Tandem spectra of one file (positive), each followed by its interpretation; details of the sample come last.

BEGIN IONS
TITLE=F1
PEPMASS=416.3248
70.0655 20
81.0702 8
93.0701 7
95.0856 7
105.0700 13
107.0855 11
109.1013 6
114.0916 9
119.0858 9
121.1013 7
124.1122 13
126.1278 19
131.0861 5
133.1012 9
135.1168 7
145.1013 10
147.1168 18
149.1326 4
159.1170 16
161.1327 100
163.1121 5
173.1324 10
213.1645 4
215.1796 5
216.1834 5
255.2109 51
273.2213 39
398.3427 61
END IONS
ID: Low-mass fragments fit 173.1324 C13H17+, 161.1327 C12H17+, 159.1170 C12H15+, 147.1168 C11H15+, 145.1013 C11H13+, 135.1168 C10H15+, 133.1012 C10H13+, 126.1278 C8H16N+, 124.1122 C8H14N+, 121.1013 C9H13+, 119.0858 C9H11+, 114.0916 C6H12NO+, 109.1013 C8H13+, 107.0855 C8H11+, 105.0700 C8H9+, 95.0856 C7H11+, 93.0701 C7H9+, 81.0702 C6H9+, 70.0655 C4H8N+. Often a marker: 70.0655 (proline immonium); isomers are possible. No confident formula. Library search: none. Retention 8.7 min.

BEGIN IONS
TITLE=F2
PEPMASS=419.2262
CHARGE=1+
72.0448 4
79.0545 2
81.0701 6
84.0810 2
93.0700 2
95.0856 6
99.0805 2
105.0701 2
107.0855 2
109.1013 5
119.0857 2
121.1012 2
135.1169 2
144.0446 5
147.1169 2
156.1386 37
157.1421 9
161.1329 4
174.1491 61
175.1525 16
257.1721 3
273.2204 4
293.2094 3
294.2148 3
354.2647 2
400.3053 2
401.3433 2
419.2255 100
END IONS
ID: Low-mass fragments fit 174.1491 C9H20NO2+, 161.1329 C12H17+, 156.1386 C9H18NO+, 109.1013 C8H13+, 95.0856 C7H11+, 81.0701 C6H9+, 72.0448 C3H6NO+. No confident formula. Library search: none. Retention 9.0 min.

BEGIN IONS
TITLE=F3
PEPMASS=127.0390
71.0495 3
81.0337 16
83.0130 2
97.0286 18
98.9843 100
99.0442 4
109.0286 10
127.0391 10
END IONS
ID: The ion is C6H7O3+. Possibly formed in the source. Some main peaks are unassigned, so the spectrum may be mixed. Retention 8.6 min.

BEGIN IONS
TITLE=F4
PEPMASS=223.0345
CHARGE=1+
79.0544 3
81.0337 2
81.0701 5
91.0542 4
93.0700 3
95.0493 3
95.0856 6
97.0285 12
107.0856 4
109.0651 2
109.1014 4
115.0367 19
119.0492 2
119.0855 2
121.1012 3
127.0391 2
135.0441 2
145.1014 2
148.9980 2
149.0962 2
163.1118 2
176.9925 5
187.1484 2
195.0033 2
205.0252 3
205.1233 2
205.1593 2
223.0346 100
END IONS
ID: Best ion formula, uncertain: C5H13NaO6P+. This scan alone may not settle the call. Retention 8.7 min.

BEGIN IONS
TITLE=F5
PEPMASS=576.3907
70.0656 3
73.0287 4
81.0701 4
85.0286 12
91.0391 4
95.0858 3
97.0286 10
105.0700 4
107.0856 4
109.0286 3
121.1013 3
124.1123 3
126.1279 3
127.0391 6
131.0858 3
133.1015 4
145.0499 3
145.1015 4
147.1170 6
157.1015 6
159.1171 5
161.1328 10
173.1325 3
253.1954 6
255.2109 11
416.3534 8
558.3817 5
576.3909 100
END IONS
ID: C33H54NO7+; most likely C33H53NO7 as [M+H]+. No structure assigned. Likely class: Steroids and steroid derivatives. Confidence 0.88. Retention 8.8 min.
Peak assignments: 576.3909: C33H54NO7+ (precursor); 558.3817: C33H52NO6+ loss of H2O; 416.3534: C27H46NO2+ loss of C6H8O5; 255.2109: C19H27+; 253.1954: C19H25+; 173.1325: C13H17+; 161.1328: C12H17+; 159.1171: C12H15+; 157.1015: C12H13+; 147.1170: C11H15+; 145.1015: C11H13+; 145.0499: C6H9O4+; 133.1015: C10H13+; 131.0858: C10H11+; 127.0391: C6H7O3+; 126.1279: C8H16N+; 124.1123: C8H14N+; 121.1013: C9H13+; 109.0286: C6H5O2+; 107.0856: C8H11+; 105.0700: C8H9+; 97.0286: C5H5O2+; 95.0858: C7H11+; 91.0391: C3H7O3+; 85.0286: C4H5O2+; 81.0701: C6H9+; 73.0287: C3H5O2+; 70.0656: C4H8N+

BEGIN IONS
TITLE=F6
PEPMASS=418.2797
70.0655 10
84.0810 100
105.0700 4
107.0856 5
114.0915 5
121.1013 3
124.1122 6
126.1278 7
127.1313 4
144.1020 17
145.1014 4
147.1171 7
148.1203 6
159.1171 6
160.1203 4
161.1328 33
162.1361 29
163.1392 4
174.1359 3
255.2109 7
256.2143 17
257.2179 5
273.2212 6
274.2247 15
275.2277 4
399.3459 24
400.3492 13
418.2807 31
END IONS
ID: Low-mass fragments fit 161.1328 C12H17+, 159.1171 C12H15+, 147.1171 C11H15+, 144.1020 C7H14NO2+, 126.1278 C8H16N+, 124.1122 C8H14N+, 84.0810 C5H10N+, 70.0655 C4H8N+. Often a marker: 84.0810 (lysine or pipecolate immonium); isomers are possible. No confident formula. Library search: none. Retention 8.6 min.

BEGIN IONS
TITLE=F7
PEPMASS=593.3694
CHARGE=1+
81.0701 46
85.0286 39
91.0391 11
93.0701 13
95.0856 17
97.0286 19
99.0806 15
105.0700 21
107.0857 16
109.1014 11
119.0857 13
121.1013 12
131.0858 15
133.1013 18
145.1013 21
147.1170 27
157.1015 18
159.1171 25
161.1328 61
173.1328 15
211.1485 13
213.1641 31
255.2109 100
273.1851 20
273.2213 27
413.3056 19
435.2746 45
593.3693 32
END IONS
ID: C33H53O9+; most likely C33H52O9 as [M+H]+. No structure assigned. Confidence 0.71. Retention 8.8 min.
Peak assignments: 593.3693: C33H53O9+ (precursor); 435.2746: C25H39O6+ loss of C8H14O3; 413.3056: C27H41O3+ loss of C6H12O6; 273.2213: C19H29O+; 273.1851: C18H25O2+; 255.2109: C19H27+; 213.1641: C16H21+; 211.1485: C16H19+; 173.1328: C13H17+; 161.1328: C12H17+; 159.1171: C12H15+; 157.1015: C12H13+; 147.1170: C11H15+; 145.1013: C11H13+; 133.1013: C10H13+; 131.0858: C10H11+; 121.1013: C9H13+; 119.0857: C9H11+; 109.1014: C8H13+; 107.0857: C8H11+; 105.0700: C8H9+; 99.0806: C6H11O+; 97.0286: C5H5O2+; 95.0856: C7H11+; 93.0701: C7H9+; 91.0391: C3H7O3+; 85.0286: C4H5O2+; 81.0701: C6H9+

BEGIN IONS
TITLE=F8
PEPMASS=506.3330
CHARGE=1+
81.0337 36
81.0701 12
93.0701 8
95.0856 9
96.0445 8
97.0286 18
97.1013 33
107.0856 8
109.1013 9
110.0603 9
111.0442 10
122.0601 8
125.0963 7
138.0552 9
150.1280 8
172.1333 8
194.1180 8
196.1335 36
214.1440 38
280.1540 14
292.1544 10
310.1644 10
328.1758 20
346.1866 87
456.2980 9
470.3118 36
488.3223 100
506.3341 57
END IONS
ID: Precursor loses H2O to 488.3223, 2 H2O to 470.3118. Low-mass fragments fit 150.1280 C10H16N+, 138.0552 C7H8NO2+, 125.0963 C8H13O+, 122.0601 C7H8NO+, 111.0442 C6H7O2+, 110.0603 C6H8NO+, 109.1013 C8H13+, 107.0856 C8H11+, 97.1013 C7H13+, 97.0286 C5H5O2+, 96.0445 C5H6NO+, 95.0856 C7H11+, 93.0701 C7H9+, 81.0701 C6H9+, 81.0337 C5H5O+. No confident formula. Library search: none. Retention 9.0 min.

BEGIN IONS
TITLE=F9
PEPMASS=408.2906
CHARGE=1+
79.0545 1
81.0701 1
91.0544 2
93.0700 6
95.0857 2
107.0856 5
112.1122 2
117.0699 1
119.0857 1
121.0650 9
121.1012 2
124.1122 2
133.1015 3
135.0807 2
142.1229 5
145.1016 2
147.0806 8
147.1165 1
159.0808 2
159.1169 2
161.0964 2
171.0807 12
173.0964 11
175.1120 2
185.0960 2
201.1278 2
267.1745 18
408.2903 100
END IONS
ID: C27H38NO2+; most likely C27H37NO2 as [M+H]+. No structure assigned. Confidence 0.87. Retention 8.8 min.
Peak assignments: 408.2903: C27H38NO2+ (precursor); 267.1745: C19H23O+ loss of C8H15NO; 201.1278: C14H17O+; 185.0960: C13H13O+; 175.1120: C12H15O+; 173.0964: C12H13O+; 171.0807: C12H11O+; 161.0964: C11H13O+; 159.1169: C12H15+; 159.0808: C11H11O+; 147.1165: C11H15+; 147.0806: C10H11O+; 145.1016: C11H13+; 142.1229: C8H16NO+; 135.0807: C9H11O+; 133.1015: C10H13+; 124.1122: C8H14N+; 121.1012: C9H13+; 121.0650: C8H9O+; 119.0857: C9H11+; 117.0699: C9H9+; 112.1122: C7H14N+; 107.0856: C8H11+; 95.0857: C7H11+; 93.0700: C7H9+; 91.0544: C7H7+; 81.0701: C6H9+; 79.0545: C6H7+

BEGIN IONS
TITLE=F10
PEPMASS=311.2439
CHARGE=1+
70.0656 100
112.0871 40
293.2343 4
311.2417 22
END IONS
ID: Tentative formulas, best first: C16H31N4O2+ 0.88. The first would be C16H30N4O2 as [M+H]+. If C16H31N4O2+: main product ions: 112.0871 C5H10N3+, 70.0656 C4H8N+. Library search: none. Retention 8.8 min.

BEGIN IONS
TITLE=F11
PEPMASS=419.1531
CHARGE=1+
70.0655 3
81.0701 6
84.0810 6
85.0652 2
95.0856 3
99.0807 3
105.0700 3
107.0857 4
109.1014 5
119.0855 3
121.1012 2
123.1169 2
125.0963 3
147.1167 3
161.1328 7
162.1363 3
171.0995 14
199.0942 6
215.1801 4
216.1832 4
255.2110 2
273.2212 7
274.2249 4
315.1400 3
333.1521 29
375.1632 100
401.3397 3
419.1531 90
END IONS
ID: C16H28NaO11+; most likely C16H28O11 as [M+Na]+. No structure assigned. Confidence 0.78. Retention 8.8 min.
Peak assignments: 419.1531: C16H28NaO11+ (precursor); 375.1632: C15H28NaO9+ loss of CO2; 333.1521: C13H26NaO8+ loss of C3H2O3; 199.0942: C8H16NaO4+; 171.0995: C7H16NaO3+; 161.1328: C12H17+; 109.1014: C8H13+; 81.0701: C6H9+

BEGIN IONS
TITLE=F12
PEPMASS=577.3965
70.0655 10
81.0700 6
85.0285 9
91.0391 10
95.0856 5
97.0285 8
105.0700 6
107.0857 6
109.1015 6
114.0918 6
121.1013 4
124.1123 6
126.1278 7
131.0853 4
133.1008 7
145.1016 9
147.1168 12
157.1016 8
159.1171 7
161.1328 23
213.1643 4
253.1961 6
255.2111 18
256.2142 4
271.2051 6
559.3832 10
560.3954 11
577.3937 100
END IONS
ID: Low-mass fragments fit 161.1328 C12H17+, 159.1171 C12H15+, 157.1016 C12H13+, 147.1168 C11H15+, 145.1016 C11H13+, 133.1008 C10H13+, 131.0853 C10H11+, 126.1278 C8H16N+, 124.1123 C8H14N+, 121.1013 C9H13+, 114.0918 C6H12NO+, 109.1015 C8H13+, 107.0857 C8H11+, 105.0700 C8H9+, 97.0285 C5H5O2+, 95.0856 C7H11+, 91.0391 C3H7O3+, 85.0285 C4H5O2+, 81.0700 C6H9+, 70.0655 C4H8N+. Often a marker: 70.0655 (proline immonium); isomers are possible. Tentative formulas, best first: C31H53N4O6+ 0.38. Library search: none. Retention 8.7 min.

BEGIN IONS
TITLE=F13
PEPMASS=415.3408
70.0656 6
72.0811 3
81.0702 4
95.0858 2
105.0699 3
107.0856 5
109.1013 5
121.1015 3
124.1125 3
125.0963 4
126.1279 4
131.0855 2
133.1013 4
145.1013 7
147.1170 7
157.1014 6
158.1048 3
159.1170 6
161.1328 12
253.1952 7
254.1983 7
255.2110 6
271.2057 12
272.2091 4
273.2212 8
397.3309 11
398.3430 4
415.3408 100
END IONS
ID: Tentatively Solasodine, CC1CCC2(NC1)OC1CC3C4CC=C5CC(O)CCC5(C)C4CCC3(C)C1C2C (C27H43NO2, [M+H]+). The selected precursor is its M+1 isotope peak. Confidence 0.54. Retention 8.6 min.

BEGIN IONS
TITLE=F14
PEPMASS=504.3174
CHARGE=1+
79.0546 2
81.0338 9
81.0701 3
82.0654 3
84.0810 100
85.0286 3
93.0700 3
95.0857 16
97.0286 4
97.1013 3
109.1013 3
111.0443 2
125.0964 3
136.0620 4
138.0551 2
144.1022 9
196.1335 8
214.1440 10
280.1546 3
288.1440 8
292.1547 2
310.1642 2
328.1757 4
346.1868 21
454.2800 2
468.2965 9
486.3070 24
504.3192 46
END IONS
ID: Best ion formula, uncertain: C25H46NO9+. Confidence 0.82. Retention 8.8 min.
Peak assignments: 504.3192: C25H46NO9+ (precursor); 486.3070: C25H44NO8+ loss of H2O; 468.2965: C25H42NO7+ loss of 2 H2O; 346.1868: C16H28NO7+ loss of C9H18O2; 328.1757: C16H26NO6+ loss of C9H20O3; 288.1440: C13H22NO6+; 214.1440: C11H20NO3+; 196.1335: C11H18NO2+; 144.1022: C7H14NO2+; 95.0857: C7H11+; 84.0810: C5H10N+; 81.0338: C5H5O+

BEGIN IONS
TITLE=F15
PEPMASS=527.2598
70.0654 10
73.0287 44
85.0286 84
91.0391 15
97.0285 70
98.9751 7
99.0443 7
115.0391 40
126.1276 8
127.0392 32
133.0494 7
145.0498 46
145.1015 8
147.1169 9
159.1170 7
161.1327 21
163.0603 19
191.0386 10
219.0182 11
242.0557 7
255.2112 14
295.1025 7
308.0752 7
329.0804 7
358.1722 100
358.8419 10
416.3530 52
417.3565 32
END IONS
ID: Low-mass fragments fit 161.1327 C12H17+, 159.1170 C12H15+, 147.1169 C11H15+, 145.1015 C11H13+, 127.0392 C6H7O3+, 126.1276 C8H16N+, 115.0391 C5H7O3+, 99.0443 C5H7O2+, 97.0285 C5H5O2+, 91.0391 C3H7O3+, 85.0286 C4H5O2+, 73.0287 C3H5O2+, 70.0654 C4H8N+. Tentative formulas, best first: C25H39N2O10+ 0.15. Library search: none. Retention 8.6 min.

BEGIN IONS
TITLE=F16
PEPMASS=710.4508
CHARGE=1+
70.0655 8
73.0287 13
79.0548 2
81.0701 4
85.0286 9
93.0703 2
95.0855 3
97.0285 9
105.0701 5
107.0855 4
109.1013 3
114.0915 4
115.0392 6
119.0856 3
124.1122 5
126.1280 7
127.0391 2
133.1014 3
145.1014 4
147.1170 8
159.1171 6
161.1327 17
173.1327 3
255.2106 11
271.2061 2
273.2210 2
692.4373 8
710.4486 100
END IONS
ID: Tentatively CC1CCC2(NC1)OC1CC3C4CCC5CC(OC6OC(CO)C(OC7OCC(O)C(O)C7O)C(O)C6O)CCC5(C)C4CCC3(C)C1C2C or a related isomer (C38H63NO11, [M+H]+). Confidence 0.51. Retention 8.7 min.
Peak assignments: 710.4486: C38H64NO11+ (precursor); 692.4373: C38H62NO10+ loss of H2O; 273.2210: C19H29O+; 271.2061: C19H27O+; 255.2106: C19H27+; 173.1327: C13H17+; 161.1327: C12H17+; 159.1171: C12H15+; 147.1170: C11H15+; 145.1014: C11H13+; 133.1014: C10H13+; 127.0391: C6H7O3+; 126.1280: C8H16N+; 124.1122: C8H14N+; 119.0856: C9H11+; 115.0392: C5H7O3+; 114.0915: C6H12NO+; 109.1013: C8H13+; 107.0855: C8H11+; 105.0701: C8H9+; 97.0285: C5H5O2+; 95.0855: C7H11+; 93.0703: C7H9+; 85.0286: C4H5O2+; 81.0701: C6H9+; 79.0548: C6H7+; 73.0287: C3H5O2+; 70.0655: C4H8N+
Candidates for C38H63NO11 [M+H]+, with the chance of each: CC1CCC2(NC1)OC1CC3C4CCC5CC(OC6OC(CO)C(OC7OCC(O)C(O)C7O)C(O)C6O)CCC5(C)C4CCC3(C)C1C2C, p=33%; CC1CCC2(NC1)OC1CC3C4CCC5CC(OC6OC(CO)C(O)C(OC7OCC(O)C(O)C7O)C6O)CCC5(C)C4CCC3(C)C1C2C, p=4%; CC1CCC2(NC1)OC1CC3C4CCC5CC(OC6OC(COC7OCC(O)C(O)C7O)C(O)C(O)C6O)CCC5(C)C4CCC3(C)C1C2C, p=3%; none of these, p=60%

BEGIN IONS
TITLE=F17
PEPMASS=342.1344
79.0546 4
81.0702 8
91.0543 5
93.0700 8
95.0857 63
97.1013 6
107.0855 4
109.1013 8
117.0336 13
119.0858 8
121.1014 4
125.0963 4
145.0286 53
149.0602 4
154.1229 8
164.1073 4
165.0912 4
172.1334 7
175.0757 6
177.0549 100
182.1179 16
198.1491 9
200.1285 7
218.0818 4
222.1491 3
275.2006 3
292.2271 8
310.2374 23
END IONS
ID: Best ion formula, uncertain: C19H20NO5+. Confidence 0.53. Retention 8.9 min.
Peak assignments: 218.0818: C12H12NO3+ loss of C7H8O2; 177.0549: C10H9O3+ loss of C9H11NO2; 175.0757: C11H11O2+ loss of C8H9NO3; 164.1073: C10H14NO+ loss of C9H6O4; 149.0602: C9H9O2+ loss of C10H11NO3; 145.0286: C9H5O2+ loss of C10H15NO3; 125.0963: C8H13O+; 121.1014: C9H13+; 119.0858: C9H11+; 117.0336: C8H5O+; 109.1013: C8H13+; 107.0855: C8H11+; 97.1013: C7H13+; 95.0857: C7H11+; 93.0700: C7H9+; 91.0543: C7H7+; 81.0702: C6H9+; 79.0546: C6H7+

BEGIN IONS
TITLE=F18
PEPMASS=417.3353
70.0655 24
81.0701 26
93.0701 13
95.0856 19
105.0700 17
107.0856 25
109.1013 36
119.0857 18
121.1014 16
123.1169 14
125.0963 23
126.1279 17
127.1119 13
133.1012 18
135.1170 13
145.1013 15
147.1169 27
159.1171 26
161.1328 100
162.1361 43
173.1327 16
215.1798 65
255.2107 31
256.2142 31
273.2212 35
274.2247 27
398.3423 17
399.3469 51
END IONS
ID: Low-mass fragments fit 173.1327 C13H17+, 161.1328 C12H17+, 159.1171 C12H15+, 147.1169 C11H15+, 145.1013 C11H13+, 135.1170 C10H15+, 133.1012 C10H13+, 127.1119 C8H15O+, 126.1279 C8H16N+, 125.0963 C8H13O+, 123.1169 C9H15+, 121.1014 C9H13+, 119.0857 C9H11+, 109.1013 C8H13+, 107.0856 C8H11+, 105.0700 C8H9+, 95.0856 C7H11+, 93.0701 C7H9+, 81.0701 C6H9+, 70.0655 C4H8N+. Often a marker: 70.0655 (proline immonium); isomers are possible. No confident formula. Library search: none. Retention 8.7 min.

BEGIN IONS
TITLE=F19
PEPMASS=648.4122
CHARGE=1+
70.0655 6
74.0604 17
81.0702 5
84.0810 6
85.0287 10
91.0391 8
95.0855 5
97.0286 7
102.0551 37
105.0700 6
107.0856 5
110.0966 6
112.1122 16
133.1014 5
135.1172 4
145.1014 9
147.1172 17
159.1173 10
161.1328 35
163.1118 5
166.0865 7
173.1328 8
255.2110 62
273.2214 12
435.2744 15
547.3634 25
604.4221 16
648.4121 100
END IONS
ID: Precursor loses CO2 to 604.4221. Tentative formulas, best first: C36H58NO9+ 0.56. If C36H58NO9+: assigned ions: 604.4221 C35H58NO7+, 547.3634 C32H51O7+, 435.2744 C25H39O6+, 273.2214 C19H29O+, 255.2110 C19H27+, 173.1328 C13H17+, 166.0865 C9H12NO2+, 163.1118 C11H15O+, 161.1328 C12H17+, 159.1173 C12H15+, 147.1172 C11H15+, 145.1014 C11H13+, 135.1172 C10H15+, 133.1014 C10H13+, 112.1122 C7H14N+, 110.0966 C7H12N+, 107.0856 C8H11+, 105.0700 C8H9+, 102.0551 C4H8NO2+, 97.0286 C5H5O2+, 95.0855 C7H11+, 91.0391 C3H7O3+, 85.0287 C4H5O2+, 84.0810 C5H10N+, 81.0702 C6H9+, 74.0604 C3H8NO+, 70.0655 C4H8N+. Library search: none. Retention 8.9 min.

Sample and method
Organism or sample type: Solanum lycopersicum
Acquired on: Q Exactive
Study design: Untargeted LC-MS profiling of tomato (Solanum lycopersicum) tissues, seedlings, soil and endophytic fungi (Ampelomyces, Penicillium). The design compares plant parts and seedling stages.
Time: 1 days post planting
Method: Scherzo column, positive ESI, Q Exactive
Material: Seedling
Extract: methanol-water (1:1)
Dataset: Tomato Endophyte Positive Mode
Tags: Tomato, Endophyte
Accession: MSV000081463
